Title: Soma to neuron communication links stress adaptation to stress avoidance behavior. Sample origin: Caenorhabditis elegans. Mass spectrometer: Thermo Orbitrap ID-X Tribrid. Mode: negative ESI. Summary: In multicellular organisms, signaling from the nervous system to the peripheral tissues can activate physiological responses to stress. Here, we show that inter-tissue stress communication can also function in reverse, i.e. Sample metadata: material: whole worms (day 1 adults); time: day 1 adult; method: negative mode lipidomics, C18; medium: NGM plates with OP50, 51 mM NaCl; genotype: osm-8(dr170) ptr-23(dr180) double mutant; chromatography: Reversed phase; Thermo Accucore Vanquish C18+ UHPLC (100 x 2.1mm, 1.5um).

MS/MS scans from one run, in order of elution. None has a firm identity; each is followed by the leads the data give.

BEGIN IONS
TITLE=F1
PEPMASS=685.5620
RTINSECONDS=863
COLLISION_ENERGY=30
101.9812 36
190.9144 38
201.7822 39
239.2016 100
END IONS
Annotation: Reads as inorganic or metal-containing ion. (p = 0.65) The spectrum may be mixed.

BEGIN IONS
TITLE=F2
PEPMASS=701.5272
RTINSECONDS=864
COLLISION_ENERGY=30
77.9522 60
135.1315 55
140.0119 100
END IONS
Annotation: Best ion formula, uncertain: C43H71O7-. What was isolated is the M+2 isotope of that ion. The spectrum may be mixed.

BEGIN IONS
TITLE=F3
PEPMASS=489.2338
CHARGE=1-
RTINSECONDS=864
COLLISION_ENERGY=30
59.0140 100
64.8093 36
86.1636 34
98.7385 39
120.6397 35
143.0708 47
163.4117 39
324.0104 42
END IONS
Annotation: Best ion formula, uncertain: C23H37O11-. This scan alone may not settle the call. Some main peaks are unassigned, so the spectrum may be mixed. The spectrum may be mixed.

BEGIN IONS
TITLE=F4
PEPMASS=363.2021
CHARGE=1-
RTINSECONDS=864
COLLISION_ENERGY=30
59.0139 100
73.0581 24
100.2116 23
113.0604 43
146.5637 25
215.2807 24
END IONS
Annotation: The ion is C17H31O8-. (p = 0.93).
Peak assignments: 113.0604 C6H9O2-; 59.0139 C2H3O2-

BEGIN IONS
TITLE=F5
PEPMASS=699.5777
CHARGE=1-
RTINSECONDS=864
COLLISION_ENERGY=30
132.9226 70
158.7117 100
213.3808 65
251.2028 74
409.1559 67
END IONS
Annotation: Reads as inorganic or metal-containing ion. This scan alone may not settle the call. (p = 0.78)

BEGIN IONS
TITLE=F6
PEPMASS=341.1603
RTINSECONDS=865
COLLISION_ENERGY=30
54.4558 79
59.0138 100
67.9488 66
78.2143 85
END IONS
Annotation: The ion is C17H25O7-. This scan alone may not settle the call. The spectrum may be mixed.

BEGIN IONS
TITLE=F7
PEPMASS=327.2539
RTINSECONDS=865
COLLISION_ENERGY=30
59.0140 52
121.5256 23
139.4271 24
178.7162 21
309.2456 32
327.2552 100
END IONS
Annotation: The ion is C19H35O4-. The spectrum may be mixed.

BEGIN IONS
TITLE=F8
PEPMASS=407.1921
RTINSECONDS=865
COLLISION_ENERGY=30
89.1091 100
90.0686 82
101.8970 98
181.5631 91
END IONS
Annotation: Best ion formula, uncertain: C18H31O10-. This scan alone may not settle the call. Some main peaks are unassigned, so the spectrum may be mixed.

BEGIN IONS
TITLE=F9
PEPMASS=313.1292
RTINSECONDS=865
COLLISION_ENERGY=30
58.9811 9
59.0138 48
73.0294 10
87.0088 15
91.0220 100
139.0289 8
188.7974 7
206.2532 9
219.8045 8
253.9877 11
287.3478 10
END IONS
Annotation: Best ion formula, uncertain: C15H21O7-. This scan alone may not settle the call. The spectrum may be mixed.

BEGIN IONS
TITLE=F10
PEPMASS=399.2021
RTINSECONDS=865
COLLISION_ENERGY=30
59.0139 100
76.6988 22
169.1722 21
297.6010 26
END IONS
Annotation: The ion is C20H31O8-. This scan alone may not settle the call. (p = 0.93) The spectrum may be mixed.
Peak assignments: 59.0139 C2H3O2-

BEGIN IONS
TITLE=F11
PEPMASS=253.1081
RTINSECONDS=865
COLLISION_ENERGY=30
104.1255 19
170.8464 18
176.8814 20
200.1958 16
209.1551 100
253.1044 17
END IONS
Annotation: Best ion formula, uncertain: C13H17O5-. This ion alone may not settle the call. The spectrum may be mixed.

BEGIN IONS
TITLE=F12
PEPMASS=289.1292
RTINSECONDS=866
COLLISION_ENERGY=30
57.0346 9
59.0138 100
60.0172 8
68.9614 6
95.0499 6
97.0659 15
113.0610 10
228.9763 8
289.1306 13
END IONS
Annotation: Best ion formula, uncertain: C13H21O7-. (p = 0.80) The spectrum may be mixed.
Peak assignments: 289.1306 precursor; 113.0610 C6H9O2- (loss of C7H12O5); 97.0659 C6H9O- (loss of C7H12O6); 95.0499 C6H7O- (loss of C7H14O6); 59.0138 C2H3O2-; 57.0346 C3H5O-

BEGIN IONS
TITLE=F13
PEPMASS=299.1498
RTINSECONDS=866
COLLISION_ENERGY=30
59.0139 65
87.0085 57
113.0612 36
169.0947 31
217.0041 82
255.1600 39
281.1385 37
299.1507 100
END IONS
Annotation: Best ion formula, uncertain: C15H23O6-. This scan alone may not settle the call. (p = 0.72) The spectrum may be mixed.
Peak assignments: 299.1507 precursor; 281.1385 C15H21O5- (loss of H2O); 255.1600 C14H23O4- (loss of CO2); 113.0612 C6H9O2- (loss of C9H14O4); 87.0085 C3H3O3-; 59.0139 C2H3O2-

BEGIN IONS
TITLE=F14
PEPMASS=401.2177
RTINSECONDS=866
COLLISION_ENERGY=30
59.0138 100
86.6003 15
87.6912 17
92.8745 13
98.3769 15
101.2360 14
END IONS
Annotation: The ion is C20H33O8-. This scan alone may not settle the call. (p = 0.96) The spectrum may be mixed.
Peak assignments: 59.0138 C2H3O2-

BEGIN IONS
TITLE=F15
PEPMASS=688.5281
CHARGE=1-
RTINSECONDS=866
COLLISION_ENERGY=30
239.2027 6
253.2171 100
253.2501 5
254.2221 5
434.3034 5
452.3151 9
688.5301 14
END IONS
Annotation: Likely formula C38H76NO7P ([M-H]-, ion C38H75NO7P-). Likely class: Glycerophospholipids. (p = 0.99).
Peak assignments: 688.5301 precursor; 452.3151 C22H47NO6P-; 434.3034 C22H45NO5P-; 253.2171 C16H29O2-

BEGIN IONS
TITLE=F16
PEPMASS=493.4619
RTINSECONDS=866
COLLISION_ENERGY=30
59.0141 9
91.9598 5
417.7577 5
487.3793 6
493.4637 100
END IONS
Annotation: Best ion formula, uncertain: C32H61O3-. The spectrum may be mixed.
